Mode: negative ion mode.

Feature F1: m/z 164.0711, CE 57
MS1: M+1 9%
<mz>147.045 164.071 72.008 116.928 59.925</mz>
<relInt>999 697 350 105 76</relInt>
<annotation>"C9H7O2- loss of NH3" "precursor" "C2H2NO2- loss of C7H8" "" ""</annotation>
[M-H]- of C9H11NO2, probably Phenylalanine, NC(Cc1ccccc1)C(=O)O. Class: Carboxylic acids and derivatives. Retention 3.5 min.
Candidates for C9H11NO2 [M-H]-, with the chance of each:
Phenylalanine, NC(Cc1ccccc1)C(=O)O: 75%
something else: 25%

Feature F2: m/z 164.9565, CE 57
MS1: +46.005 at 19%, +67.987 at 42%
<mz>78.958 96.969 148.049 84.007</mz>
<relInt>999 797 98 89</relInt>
<annotation>"CClO2- loss of CH3NaO3" "CH2ClO3- loss of CHNaO2" "" ""</annotation>
Best ion formula, uncertain: C2H3ClNaO5-. This ion alone may not settle the call. Retention 3.6 min.

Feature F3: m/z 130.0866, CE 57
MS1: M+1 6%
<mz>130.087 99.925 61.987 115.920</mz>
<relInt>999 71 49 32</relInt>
Best ion formula, uncertain: C6H12NO2-. Retention 3.6 min.

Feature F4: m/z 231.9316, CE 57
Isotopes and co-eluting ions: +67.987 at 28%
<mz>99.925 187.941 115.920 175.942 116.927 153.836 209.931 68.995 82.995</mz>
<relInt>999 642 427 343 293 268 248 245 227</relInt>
Reads as inorganic or metal-containing ion. Retention 3.6 min.

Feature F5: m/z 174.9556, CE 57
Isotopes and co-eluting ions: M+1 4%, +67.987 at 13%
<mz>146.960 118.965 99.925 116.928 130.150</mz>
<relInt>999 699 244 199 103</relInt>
Probably not a sample metabolite as such: calcium adduct ion, CaC3H3O6-. Retention 3.5 min.

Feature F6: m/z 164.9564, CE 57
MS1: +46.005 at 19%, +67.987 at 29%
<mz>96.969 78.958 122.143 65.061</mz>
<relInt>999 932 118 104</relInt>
Reads as inorganic or metal-containing ion. Retention 3.5 min.

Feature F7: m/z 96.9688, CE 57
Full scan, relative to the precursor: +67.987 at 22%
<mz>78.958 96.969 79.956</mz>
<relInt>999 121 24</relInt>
<annotation>"CClO2- loss of H2O" "precursor" ""</annotation>
Best ion formula, uncertain: CH2ClO3-. This scan alone may not settle the call. Retention 3.6 min.

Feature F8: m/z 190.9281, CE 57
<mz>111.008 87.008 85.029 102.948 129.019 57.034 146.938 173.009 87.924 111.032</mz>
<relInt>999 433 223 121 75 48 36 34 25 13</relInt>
Reads as inorganic or metal-containing ion. This scan alone may not settle the call. The spectrum may be mixed. Retention 3.5 min.

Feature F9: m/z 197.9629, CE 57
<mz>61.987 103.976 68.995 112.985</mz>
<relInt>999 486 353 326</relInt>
Probably not a sample metabolite as such: salt cluster ion, C2NO5F3Na-. Retention 3.5 min.

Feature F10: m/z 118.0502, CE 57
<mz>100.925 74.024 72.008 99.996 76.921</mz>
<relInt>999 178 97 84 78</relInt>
Unassigned. The spectrum may be mixed. Retention 3.5 min.

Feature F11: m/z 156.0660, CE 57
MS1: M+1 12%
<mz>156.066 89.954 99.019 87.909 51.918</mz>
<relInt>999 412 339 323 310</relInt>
Best ion formula, uncertain: C7H10NO3-. Retention 3.5 min.

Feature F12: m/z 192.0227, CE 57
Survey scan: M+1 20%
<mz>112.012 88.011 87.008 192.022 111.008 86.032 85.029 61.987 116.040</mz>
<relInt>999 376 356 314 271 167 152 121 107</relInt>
The ion is C6H7O7-. What was isolated is the M+1 isotope of that ion. Retention 3.5 min.

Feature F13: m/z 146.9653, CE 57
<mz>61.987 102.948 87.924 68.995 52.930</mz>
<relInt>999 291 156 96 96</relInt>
Reads as inorganic or metal-containing ion. This scan alone may not settle the call. The spectrum may be mixed. Retention 3.5 min.

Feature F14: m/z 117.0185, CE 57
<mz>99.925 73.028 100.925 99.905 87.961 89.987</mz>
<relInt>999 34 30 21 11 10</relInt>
The ion is C4H5O4-. The spectrum may be mixed. Retention 3.6 min.

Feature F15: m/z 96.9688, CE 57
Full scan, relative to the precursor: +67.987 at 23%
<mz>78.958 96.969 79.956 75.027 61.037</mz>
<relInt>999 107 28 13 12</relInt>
<annotation>"CClO2- loss of H2O" "precursor" "" "" ""</annotation>
Best ion formula, uncertain: CH2ClO3-. This scan alone may not settle the call. Retention 3.5 min.

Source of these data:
Acquired on: Thermo Q Exactive HF hybrid Orbitrap
Sample: medium: Brain Heart Infusion; treatment: Pinacidilmonohydrate; run type: medium control; dose: 20 µM; material: bacterial growth medium; chromatography: HILIC; ACQUITY UPLC BEH Amide (150 x 2.1mm,1.7um)
Project: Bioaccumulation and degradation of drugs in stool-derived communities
